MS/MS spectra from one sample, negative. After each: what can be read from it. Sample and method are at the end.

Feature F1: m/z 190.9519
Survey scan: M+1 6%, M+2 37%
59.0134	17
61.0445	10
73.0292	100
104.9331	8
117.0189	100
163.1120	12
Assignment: No annotation. It comes off at 306 s. Collision energy 35.

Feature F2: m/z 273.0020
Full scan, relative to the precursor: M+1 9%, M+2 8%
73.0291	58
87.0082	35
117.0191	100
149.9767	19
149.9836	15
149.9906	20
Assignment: Formula candidates: C6H10O10P-, score 0.75. The first would be C6H11O10P as [M-H]-. Under C6H10O10P-: fragment formulas: 117.0191 C4H5O4-, 87.0082 C3H3O3-, 73.0291 C3H5O2-. It comes off at 306 s. Collision energy 35.

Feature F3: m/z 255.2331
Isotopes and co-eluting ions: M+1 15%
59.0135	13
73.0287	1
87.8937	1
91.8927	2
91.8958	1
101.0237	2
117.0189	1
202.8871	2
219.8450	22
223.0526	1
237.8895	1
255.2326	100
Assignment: Likely formula C16H32O2 ([M-H]-, ion C16H31O2-). It comes off at 306 s. Collision energy 35.

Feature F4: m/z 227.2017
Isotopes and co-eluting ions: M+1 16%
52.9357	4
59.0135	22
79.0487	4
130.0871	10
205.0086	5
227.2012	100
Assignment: Likely formula C14H28O2 ([M-H]-, ion C14H27O2-). It comes off at 307 s. Collision energy 35.

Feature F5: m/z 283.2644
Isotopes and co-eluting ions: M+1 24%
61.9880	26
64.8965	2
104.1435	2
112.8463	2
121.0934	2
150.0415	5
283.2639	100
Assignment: Best ion formula, uncertain: C18H35O2-. It comes off at 307 s. Collision energy 35.

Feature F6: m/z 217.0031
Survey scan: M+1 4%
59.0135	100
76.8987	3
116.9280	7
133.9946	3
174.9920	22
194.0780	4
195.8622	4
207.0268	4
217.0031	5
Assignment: Formula candidates: C4H11O6P2-, score 0.37. Precursor loses C2H2O to 174.9920. It comes off at 307 s. Collision energy 35.

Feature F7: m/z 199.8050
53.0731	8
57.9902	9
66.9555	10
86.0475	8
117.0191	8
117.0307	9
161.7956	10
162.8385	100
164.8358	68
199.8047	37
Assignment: Reads as inorganic or metal-containing ion. This scan alone may not settle the call. It comes off at 308 s. Collision energy 35.

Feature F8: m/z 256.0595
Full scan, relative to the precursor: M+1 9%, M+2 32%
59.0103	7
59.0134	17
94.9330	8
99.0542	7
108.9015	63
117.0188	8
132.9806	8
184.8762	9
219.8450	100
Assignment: Reads as inorganic or metal-containing ion. It comes off at 308 s. Collision energy 35.

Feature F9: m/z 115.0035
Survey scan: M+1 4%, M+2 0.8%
55.9602	7
71.0135	100	C3H3O2- (CO2 lost)
90.0206	6
95.9693	6
115.0033	8	C4H3O4- precursor
Assignment: Likely formula C4H4O4 ([M-H]-, ion C4H3O4-). It comes off at 309 s. Collision energy 35.
Possible structures for C4H4O4 [M-H]- (probability): Fumaric acid, O=C(O)C=CC(=O)O: 0.26 | something else: 0.74

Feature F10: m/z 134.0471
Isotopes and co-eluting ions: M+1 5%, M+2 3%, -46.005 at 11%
60.9472	12
99.9254	12
107.0360	63	C4H3N4- (HCN lost)
134.0468	100	C5H4N5- precursor
Assignment: Best ion formula, uncertain: C5H4N5-. It comes off at 309 s. Collision energy 35.

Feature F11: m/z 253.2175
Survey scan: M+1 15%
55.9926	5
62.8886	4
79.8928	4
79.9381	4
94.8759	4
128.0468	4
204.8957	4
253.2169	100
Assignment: Best ion formula, uncertain: C16H29O2-. It comes off at 309 s. Collision energy 35.

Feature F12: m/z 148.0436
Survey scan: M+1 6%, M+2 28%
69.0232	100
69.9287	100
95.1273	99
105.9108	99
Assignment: Best ion formula, uncertain: C5H10NO2S-. This scan alone may not settle the call. Some main peaks are unassigned, so the spectrum may be mixed. It comes off at 309 s. Collision energy 35.

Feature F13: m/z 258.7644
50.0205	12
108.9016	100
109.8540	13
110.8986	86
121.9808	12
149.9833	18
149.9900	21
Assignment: Reads as inorganic or metal-containing ion. The spectrum may be mixed. It comes off at 310 s. Collision energy 35.

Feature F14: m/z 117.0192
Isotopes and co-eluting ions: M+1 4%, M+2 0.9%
73.0292	100	C3H5O2- (CO2 lost)
99.0084	7	C4H3O3- (H2O lost)
117.0189	11	C4H5O4- precursor
Assignment: [M-H]- of C4H6O4, probably Succinic acid, O=C(O)CCC(=O)O. It comes off at 310 s. Collision energy 35.
Possible structures for C4H6O4 [M-H]- (probability): Succinic acid, O=C(O)CCC(=O)O: 0.72 | something else: 0.28

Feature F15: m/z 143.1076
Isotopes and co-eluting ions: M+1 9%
59.0135	100	C2H3O2- (C6H12 lost)
143.1073	28	C8H15O2- precursor
Assignment: Likely formula C8H16O2 ([M-H]-, ion C8H15O2-). It comes off at 310 s. Collision energy 35.
Possible structures for C8H16O2 [M-H]- (probability): Hexyl acetate, CCCCCCOC(C)=O: 0.25 | something else: 0.75

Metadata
Organism or sample type: Vibrio cholerae
Acquired on: Thermo Fusion Orbitrap
This injection: strain: N16961 background; method: hilic neg; material: bacterial cells; sample source: Bacterial origin; factor: mutanat
Study: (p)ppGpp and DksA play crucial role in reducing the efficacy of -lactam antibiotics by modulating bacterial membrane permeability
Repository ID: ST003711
